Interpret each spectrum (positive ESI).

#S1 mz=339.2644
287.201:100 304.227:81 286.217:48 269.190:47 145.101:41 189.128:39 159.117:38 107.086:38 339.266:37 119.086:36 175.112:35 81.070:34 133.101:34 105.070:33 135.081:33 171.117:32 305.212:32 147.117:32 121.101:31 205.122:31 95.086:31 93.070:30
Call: Mass differences fit H2O + NH3 to 304.227. Small ions: 159.117 C12H15+, 147.117 C11H15+, 145.101 C11H13+, 135.081 C9H11O+, 133.101 C10H13+, 121.101 C9H13+, 119.086 C9H11+, 107.086 C8H11+, 105.070 C8H9+, 95.086 C7H11+, 93.070 C7H9+, 81.070 C6H9+. Ranked ion formulas (unconfirmed): C19H35N2O3+ (score 0.19, explains 73%). Observed at 439 s.

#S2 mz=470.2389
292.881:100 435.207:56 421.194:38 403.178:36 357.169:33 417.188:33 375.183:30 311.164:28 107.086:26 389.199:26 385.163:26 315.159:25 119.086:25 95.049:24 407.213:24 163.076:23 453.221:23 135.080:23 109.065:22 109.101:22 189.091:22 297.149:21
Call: Likely formula C23H32O9 ([M+NH4]+, ion C23H36NO9+). Observed at 440 s.
Assigned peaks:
m/z 357.169 C21H25O5+
m/z 311.164 C20H23O3+
m/z 189.091 C12H13O2+
m/z 163.076 C10H11O2+
m/z 135.080 C9H11O+
m/z 119.086 C9H11+
m/z 109.101 C8H13+
m/z 109.065 C7H9O+
m/z 107.086 C8H11+
m/z 95.049 C6H7O+

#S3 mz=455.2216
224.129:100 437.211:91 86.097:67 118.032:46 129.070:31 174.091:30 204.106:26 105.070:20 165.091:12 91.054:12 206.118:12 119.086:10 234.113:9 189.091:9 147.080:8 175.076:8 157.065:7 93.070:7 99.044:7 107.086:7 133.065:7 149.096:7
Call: Likely formula C22H34N2O6S ([M+H]+, ion C22H35N2O6S+). Observed at 448 s.
Assigned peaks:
m/z 437.211 C22H33N2O5S+
m/z 234.113 C13H16NO3+
m/z 224.129 C12H18NO3+
m/z 206.118 C12H16NO2+
m/z 204.106 C9H18NO2S+
m/z 189.091 C12H13O2+
m/z 175.076 C11H11O2+
m/z 174.091 C11H12NO+
m/z 165.091 C10H13O2+
m/z 157.065 C11H9O+
m/z 149.096 C10H13O+
m/z 147.080 C10H11O+
m/z 133.065 C9H9O+
m/z 129.070 C10H9+
m/z 119.086 C9H11+
m/z 118.032 C4H8NOS+
m/z 107.086 C8H11+
m/z 105.070 C8H9+
m/z 99.044 C5H7O2+
m/z 93.070 C7H9+
m/z 91.054 C7H7+
m/z 86.097 C5H12N+

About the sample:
Source given for the study: Ocean Environmental Samples
Mass spectrometer: Q Exactive
Method: Q Exactive
Title: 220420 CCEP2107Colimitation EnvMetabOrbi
